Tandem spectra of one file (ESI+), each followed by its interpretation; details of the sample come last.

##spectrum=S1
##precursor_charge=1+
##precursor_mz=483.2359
• 59.048 — 11
• 83.049 — 37 "C5H7O+"
• 95.083 — 10
• 147.079 — 9
• 185.132 — 13 "C14H17+"
• 213.164 — 14 "C16H21+"
• 225.163 — 15 "C17H21+"
• 261.107 — 7
• 271.055 — 11
• 287.088 — 17 "C14H16NaO5+"
• 298.152 — 6
• 301.184 — 8
• 323.160 — 7 "C19H24NaO3+"
• 351.228 — 6 "C22H32NaO2+"
• 373.237 — 35 "C23H33O4+"
• 423.213 — 7 "C24H32NaO5+ (loss of C2H4O2)"
• 455.240 — 100 "C25H36NaO6+ (loss of CO)"
• 483.237 — 17 "C26H36NaO7+ precursor"
Ion C26H36NaO7+, likely [M+Na]+ of C26H36O7; structure open. A better scan would help confirm this. Confidence 0.80. Retention time: 4.5 min.

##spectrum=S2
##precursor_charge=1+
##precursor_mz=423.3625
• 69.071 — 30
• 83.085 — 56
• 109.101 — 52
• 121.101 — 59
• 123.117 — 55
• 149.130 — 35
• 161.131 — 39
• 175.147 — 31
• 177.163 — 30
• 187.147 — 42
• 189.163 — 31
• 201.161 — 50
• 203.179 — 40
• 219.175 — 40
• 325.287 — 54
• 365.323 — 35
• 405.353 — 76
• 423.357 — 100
Low-mass fragments fit 123.117 C9H15+, 121.101 C9H13+, 109.101 C8H13+, 83.085 C6H11+. No confident formula. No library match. Retention time: 4.7 min.

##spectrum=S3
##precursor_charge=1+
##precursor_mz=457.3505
• 55.054 — 16 "C4H7+"
• 81.069 — 6 "C6H9+"
• 83.048 — 22 "C5H7O+"
• 93.069 — 15 "C7H9+"
• 93.091 — 2
• 93.105 — 1
• 121.099 — 9
• 121.157 — 1
• 151.072 — 16
• 151.110 — 1
• 151.138 — 1
• 175.114 — 8
• 198.225 — 1
• 245.024 — 2
• 322.265 — 1
• 457.349 — 100 "C24H50NaO6+ precursor"
Ion C24H50NaO6+, likely [M+Na]+ of C24H50O6; structure open. This ion alone may not settle the call. Confidence 0.82. Retention time: 4.5 min.

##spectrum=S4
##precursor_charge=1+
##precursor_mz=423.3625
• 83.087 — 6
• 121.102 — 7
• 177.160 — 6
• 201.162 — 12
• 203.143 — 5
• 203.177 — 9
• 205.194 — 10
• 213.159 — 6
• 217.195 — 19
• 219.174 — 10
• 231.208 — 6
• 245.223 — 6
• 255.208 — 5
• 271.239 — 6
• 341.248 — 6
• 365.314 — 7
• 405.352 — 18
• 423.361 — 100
Composition C30H47O+; not identified further. Retention time: 4.7 min.

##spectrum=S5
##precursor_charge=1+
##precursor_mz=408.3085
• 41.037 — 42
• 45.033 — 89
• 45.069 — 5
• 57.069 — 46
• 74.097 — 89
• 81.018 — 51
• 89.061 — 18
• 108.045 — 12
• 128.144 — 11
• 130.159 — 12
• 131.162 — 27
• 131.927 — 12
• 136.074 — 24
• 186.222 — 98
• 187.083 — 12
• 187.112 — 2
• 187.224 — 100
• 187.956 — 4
Low-mass fragments fit 130.159 C8H20N+, 128.144 C8H18N+, 108.045 C6H6NO+, 74.097 C4H12N+, 57.069 C4H9+, 45.033 C2H5O+. No confident formula. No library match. Retention time: 4.9 min.

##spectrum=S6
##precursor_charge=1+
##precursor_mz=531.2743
• 83.049 — 3
• 107.085 — 3
• 111.044 — 4
• 119.086 — 100 "C9H11+"
• 119.141 — 4
• 120.089 — 12
• 133.065 — 9 "C9H9O+"
• 190.992 — 3
• 194.128 — 4
• 195.099 — 8
• 239.239 — 5
• 253.140 — 4
• 263.127 — 4
• 331.185 — 5
• 397.202 — 3
• 429.235 — 3
Best ion formula, uncertain: C33H39O6+. This ion alone may not settle the call. Confidence 0.88. Retention time: 4.8 min.

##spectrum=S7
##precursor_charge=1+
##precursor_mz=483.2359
• 83.049 — 10 "C5H7O+"
• 112.084 — 5
• 157.101 — 4
• 186.221 — 7
• 323.160 — 3
• 333.093 — 3
• 355.189 — 4
• 373.235 — 5
• 395.221 — 5
• 401.233 — 4
• 423.213 — 7 "C24H32NaO5+ (loss of C2H4O2)"
• 424.216 — 4
• 443.222 — 2
• 455.241 — 100 "C25H36NaO6+ (loss of CO)"
• 455.347 — 3
• 456.038 — 3
• 456.242 — 11
• 483.234 — 75 "C26H36NaO7+ precursor"
Ion C26H36NaO7+, likely [M+Na]+ of C26H36O7; structure open. Confidence 0.82. Retention time: 4.5 min.

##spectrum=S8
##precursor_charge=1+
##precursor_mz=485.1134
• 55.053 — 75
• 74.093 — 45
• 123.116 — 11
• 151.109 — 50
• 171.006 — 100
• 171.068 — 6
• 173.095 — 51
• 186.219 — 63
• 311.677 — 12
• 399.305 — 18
Best ion formula, uncertain: C23H21F3N2NaO3S+. This ion alone may not settle the call. Retention time: 4.5 min.

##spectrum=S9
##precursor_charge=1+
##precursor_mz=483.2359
• 55.054 — 91 "C4H7+"
• 57.069 — 30 "C4H9+"
• 73.046 — 27
• 83.047 — 100 "C3H8NaO+"
• 119.082 — 10
• 155.086 — 25 "C12H11+"
• 157.102 — 43 "C12H13+"
• 159.118 — 26
• 161.092 — 34
• 165.911 — 10
• 186.221 — 52
• 192.995 — 14
• 204.039 — 24 "C9H9NaO4+•"
• 221.098 — 22
• 284.047 — 21
• 287.085 — 10
• 343.010 — 27
• 355.281 — 13
Ion C26H36NaO7+, likely [M+Na]+ of C26H36O7; structure open. A better scan would help confirm this. Confidence 0.80. Retention time: 4.5 min.

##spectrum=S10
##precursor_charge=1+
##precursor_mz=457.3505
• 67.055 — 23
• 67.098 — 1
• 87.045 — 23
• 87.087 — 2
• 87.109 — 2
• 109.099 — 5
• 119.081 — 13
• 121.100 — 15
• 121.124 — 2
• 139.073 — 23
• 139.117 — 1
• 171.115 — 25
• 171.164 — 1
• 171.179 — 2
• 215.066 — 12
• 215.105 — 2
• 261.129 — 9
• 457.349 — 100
Best ion formula, uncertain: C24H50NaO6+. This ion alone may not settle the call. Retention time: 4.6 min.

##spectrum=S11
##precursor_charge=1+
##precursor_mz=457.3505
• 81.067 — 5
• 137.059 — 3 "C8H9O2+"
• 161.028 — 14
• 161.076 — 1
• 165.090 — 7 "C10H13O2+"
• 215.177 — 7
• 261.131 — 15 "C10H22NaO6+"
• 261.214 — 1
• 369.226 — 2
• 457.348 — 100 "C24H50NaO6+ precursor"
Best ion formula, uncertain: C24H50NaO6+. This ion alone may not settle the call. Confidence 0.73. Retention time: 4.6 min.

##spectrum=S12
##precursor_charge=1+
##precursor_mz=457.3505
• 55.017 — 7
• 55.054 — 24 "C4H7+"
• 71.086 — 4 "C5H11+"
• 81.068 — 8
• 83.049 — 25 "C5H7O+"
• 93.070 — 7 "C7H9+"
• 95.084 — 7
• 98.975 — 5
• 107.084 — 4 "C8H11+"
• 121.102 — 7 "C9H13+"
• 131.083 — 7
• 143.087 — 4
• 173.131 — 6 "C13H17+"
• 175.147 — 4 "C13H19+"
• 183.121 — 2
• 347.270 — 6
• 365.283 — 3
• 457.349 — 100 "C24H50NaO6+ precursor"
Tentatively CCCCCCCCCCCCCCOCCOCCOCCOCCOCCO or a related isomer (C24H50O6, [M+Na]+). This ion alone may not settle the call. Confidence 0.53. Retention time: 4.5 min.

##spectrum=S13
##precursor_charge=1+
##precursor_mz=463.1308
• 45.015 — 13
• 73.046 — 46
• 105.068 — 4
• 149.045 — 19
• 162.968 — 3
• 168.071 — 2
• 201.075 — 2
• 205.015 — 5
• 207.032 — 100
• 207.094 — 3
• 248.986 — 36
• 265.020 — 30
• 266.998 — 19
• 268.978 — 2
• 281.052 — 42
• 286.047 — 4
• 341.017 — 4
Likely siloxane background ion. Confidence 0.95. Retention time: 4.5 min.

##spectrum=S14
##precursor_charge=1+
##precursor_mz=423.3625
• 67.054 — 78 "C5H7+"
• 69.070 — 67 "C5H9+"
• 95.085 — 47 "C7H11+"
• 96.087 — 34
• 106.076 — 31
• 107.084 — 100 "C8H11+"
• 109.101 — 59 "C8H13+"
• 111.116 — 32 "C8H15+"
• 119.084 — 41
• 121.099 — 43
• 133.100 — 79
• 143.085 — 39 "C11H11+"
• 147.117 — 45 "C11H15+"
• 159.116 — 39 "C12H15+"
• 161.131 — 41 "C12H17+"
• 187.147 — 45 "C14H19+"
• 203.180 — 64 "C15H23+"
• 213.162 — 35 "C16H21+"
Best ion formula, uncertain: C30H47O+. Confidence 0.76. Retention time: 4.7 min.

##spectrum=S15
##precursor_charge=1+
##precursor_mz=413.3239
• 43.054 — 2
• 68.024 — 51
• 68.046 — 5
• 68.068 — 2
• 81.071 — 40
• 105.070 — 44 "C8H9+"
• 105.110 — 2
• 107.085 — 78 "C8H11+"
• 107.106 — 11
• 107.138 — 2
• 217.100 — 18
• 413.323 — 100 "C22H46NaO5+ precursor"
Ion C22H46NaO5+, likely [M+Na]+ of C22H46O5; structure open. A better scan would help confirm this. Confidence 0.76. Retention time: 4.6 min.
Possible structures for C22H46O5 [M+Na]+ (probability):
- 0.35 2-[2-[2-(2-tetradecoxyethoxy)ethoxy]ethoxy]ethanol, CCCCCCCCCCCCCCOCCOCCOCCOCCO
- 0.65 none of these

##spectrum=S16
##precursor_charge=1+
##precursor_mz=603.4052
• 69.069 — 13 "C5H9+"
• 81.069 — 12 "C6H9+"
• 93.069 — 17 "C7H9+"
• 95.085 — 30 "C7H11+"
• 107.086 — 27
• 109.101 — 48 "C8H13+"
• 119.085 — 40 "C9H11+"
• 121.099 — 12
• 133.099 — 13
• 135.116 — 14 "C10H15+"
• 145.100 — 23 "C11H13+"
• 159.115 — 19
• 163.039 — 100 "C9H7O3+"
• 163.147 — 19
• 187.147 — 27 "C14H19+"
• 189.161 — 17
• 203.179 — 19 "C15H23+"
• 405.351 — 21 "C30H45+"
Best ion formula, uncertain: C39H55O5+. Confidence 0.53. Retention time: 4.6 min.

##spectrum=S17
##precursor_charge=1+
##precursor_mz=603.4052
• 121.100 — 22
• 123.117 — 12 "C9H15+"
• 135.116 — 16 "C10H15+"
• 163.039 — 32 "C9H7O3+"
• 187.148 — 43 "C14H19+"
• 189.165 — 13
• 191.180 — 15 "C14H23+"
• 205.159 — 19 "C14H21O+"
• 205.193 — 12
• 231.210 — 12 "C17H27+"
• 243.212 — 21
• 245.226 — 23 "C18H29+"
• 255.210 — 12 "C19H27+"
• 283.239 — 13
• 325.289 — 36 "C24H37+"
• 405.352 — 100 "C30H45+"
• 423.363 — 99 "C30H47O+"
• 603.414 — 30
Best ion formula, uncertain: C39H55O5+. Confidence 0.82. Retention time: 4.6 min.

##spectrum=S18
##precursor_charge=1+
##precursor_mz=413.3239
• 55.055 — 81 "C4H7+"
• 69.070 — 97 "C5H9+"
• 91.053 — 100
• 105.070 — 42 "C8H9+"
• 107.084 — 30
• 121.063 — 31
• 157.104 — 9
• 337.414 — 4
• 413.322 — 79 "C22H46NaO5+ precursor"
Ion C22H46NaO5+, likely [M+Na]+ of C22H46O5; structure open. A better scan would help confirm this. Confidence 0.74. Retention time: 4.7 min.
Possible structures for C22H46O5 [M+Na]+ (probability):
- 0.35 2-[2-[2-(2-tetradecoxyethoxy)ethoxy]ethoxy]ethanol, CCCCCCCCCCCCCCOCCOCCOCCOCCO
- 0.65 none of these

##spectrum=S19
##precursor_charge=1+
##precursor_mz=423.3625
• 55.053 — 45 "C4H7+"
• 95.086 — 85 "C7H11+"
• 109.100 — 100 "C8H13+"
• 111.116 — 82 "C8H15+"
• 121.101 — 45 "C9H13+"
• 123.116 — 37 "C9H15+"
• 145.102 — 29 "C11H13+"
• 147.117 — 43 "C11H15+"
• 159.115 — 41
• 161.131 — 41
• 189.162 — 49 "C14H21+"
• 191.178 — 47 "C14H23+"
• 201.163 — 82 "C15H21+"
• 217.194 — 48 "C16H25+"
• 229.192 — 27
• 365.319 — 39 "C27H41+ (loss of C3H6O)"
• 405.352 — 88 "C30H45+ (loss of H2O)"
• 423.363 — 53 "C30H47O+ precursor"
Best ion formula, uncertain: C30H47O+. Confidence 0.87. Retention time: 4.6 min.
Possible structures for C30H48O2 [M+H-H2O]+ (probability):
- 0.15 Ganodermadiol, CC(=CCCC(C)C1CCC2(C)C3=CCC4C(C)(CCC(O)C4(C)C)C3=CCC12C)CO
- 0.03 CC(C)=CCC(O)C(C)C1CCC2(C)C3=CCC4C(C)(CCC(O)C4(C)C)C3=CCC12C
- 0.82 none of these

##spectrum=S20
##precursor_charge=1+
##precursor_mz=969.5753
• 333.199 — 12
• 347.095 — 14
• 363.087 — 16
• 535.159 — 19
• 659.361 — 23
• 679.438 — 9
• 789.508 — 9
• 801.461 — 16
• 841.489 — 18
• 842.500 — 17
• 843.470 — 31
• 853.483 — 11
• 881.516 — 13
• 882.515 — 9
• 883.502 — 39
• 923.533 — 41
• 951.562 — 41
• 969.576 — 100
Neutral losses: H2O to 951.562, C2H6O to 923.533, C6H12O6 to 789.508. No confident formula. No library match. Retention time: 4.9 min.

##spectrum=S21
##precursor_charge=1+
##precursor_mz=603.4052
• 95.085 — 61 "C7H11+"
• 107.085 — 42 "C8H11+"
• 109.101 — 84 "C8H13+"
• 119.086 — 36 "C9H11+"
• 121.101 — 20 "C9H13+"
• 123.117 — 34 "C9H15+"
• 133.101 — 23 "C10H13+"
• 135.117 — 21 "C10H15+"
• 137.132 — 25 "C10H17+"
• 145.100 — 30 "C11H13+"
• 159.117 — 23 "C12H15+"
• 163.039 — 100 "C9H7O3+"
• 173.131 — 20
• 175.149 — 22 "C13H19+"
• 187.146 — 20
• 189.163 — 23 "C14H21+"
• 215.178 — 22
• 603.405 — 18 "C39H55O5+ precursor"
Best ion formula, uncertain: C39H55O5+. Confidence 0.53. Retention time: 4.6 min.

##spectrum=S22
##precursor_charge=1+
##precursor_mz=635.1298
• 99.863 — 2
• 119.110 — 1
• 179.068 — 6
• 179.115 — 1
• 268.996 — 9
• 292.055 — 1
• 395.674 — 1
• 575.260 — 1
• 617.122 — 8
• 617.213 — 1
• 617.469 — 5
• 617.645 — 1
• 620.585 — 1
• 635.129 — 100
Ranked ion formulas (unconfirmed): C25H31BrF3N4O7+ 1.00. The first would be C25H30BrF3N4O7 as [M+H]+. Under C25H31BrF3N4O7+: fragments: 617.122 C25H29BrF3N4O6+, 179.068 C8H10F3O+. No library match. Retention time: 4.8 min.

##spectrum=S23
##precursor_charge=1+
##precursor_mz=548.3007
• 119.085 — 35 "C9H11+"
• 133.064 — 7 "C9H9O+"
• 235.149 — 5 "C18H19+"
• 263.127 — 12 "C15H19O4+"
• 279.121 — 4
• 307.117 — 9 "C16H19O6+"
• 397.202 — 16 "C27H27NO2+•"
• 411.177 — 7 "C24H27O6+"
• 531.275 — 100 "C33H39O6+ (loss of NH3)"
• 531.383 — 2
• 531.444 — 2
• 532.278 — 5
Ion C33H42NO6+, likely [M+NH4]+ of C33H38O6; structure open. Confidence 0.89. Retention time: 4.8 min.

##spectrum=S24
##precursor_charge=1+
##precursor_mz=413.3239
• 55.054 — 100 "C4H7+"
• 55.082 — 7
• 105.070 — 23 "C8H9+"
• 107.084 — 21
• 107.106 — 5
• 145.099 — 9
• 149.132 — 36 "C11H17+"
• 173.126 — 5
• 277.906 — 4
Ion C22H46NaO5+, likely [M+Na]+ of C22H46O5; structure open. A better scan would help confirm this. Confidence 0.76. Retention time: 4.6 min.
Possible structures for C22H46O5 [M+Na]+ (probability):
- 0.35 2-[2-[2-(2-tetradecoxyethoxy)ethoxy]ethoxy]ethanol, CCCCCCCCCCCCCCOCCOCCOCCOCCO
- 0.65 none of these

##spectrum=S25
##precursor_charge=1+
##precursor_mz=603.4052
• 95.085 — 17 "C7H11+"
• 109.101 — 22 "C8H13+"
• 111.116 — 11 "C8H15+"
• 123.116 — 21 "C9H15+"
• 163.039 — 44 "C9H7O3+"
• 165.127 — 12 "C11H17O+"
• 187.149 — 35
• 189.164 — 11 "C14H21+"
• 191.179 — 9 "C14H23+"
• 203.143 — 12 "C14H19O+"
• 205.158 — 21 "C14H21O+"
• 231.173 — 13 "C16H23O+"
• 273.217 — 12
• 325.289 — 16 "C24H37+"
• 405.351 — 44 "C30H45+"
• 406.353 — 16
• 423.362 — 100 "C30H47O+"
• 603.406 — 13 "C39H55O5+ precursor"
Best ion formula, uncertain: C39H55O5+. Confidence 0.80. Retention time: 4.6 min.

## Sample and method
Organism or sample type: Thapsia garganica
Preparation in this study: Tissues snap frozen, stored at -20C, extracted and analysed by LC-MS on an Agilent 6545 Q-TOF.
Title: Thapsia Chemical Defense
